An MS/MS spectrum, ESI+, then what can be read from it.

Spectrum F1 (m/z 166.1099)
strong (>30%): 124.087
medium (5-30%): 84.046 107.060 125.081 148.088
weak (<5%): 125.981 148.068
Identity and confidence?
Ion formula probably C7H12N5+. This scan alone may not settle the call. RT 7.3 min.
Possible structures for C7H11N5 [M+H]+ (probability): 2-(4,6-dimethylpyrimidin-2-yl)guanidine, Cc1cc(C)nc(N=C(N)N)n1 (12%); 2-(2,6-dimethylpyrimidin-4-yl)guanidine, Cc1cc(N=C(N)N)nc(C)n1 (4%); none of these (84%)
Assigned peaks: 107.060 C6H7N2+ (CH5N3 lost); 124.087 C6H10N3+ (CH2N2 lost); 125.081 C5H9N4+ (C2H3N lost)

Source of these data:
Sample origin: Homo sapiens
Acquired on: impact
Method: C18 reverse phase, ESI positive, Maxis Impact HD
Extract: ethanol-water (9:1)
Material: feces
Clinical group: healthy
Time: day 24
Data set: Malawi Legume Study
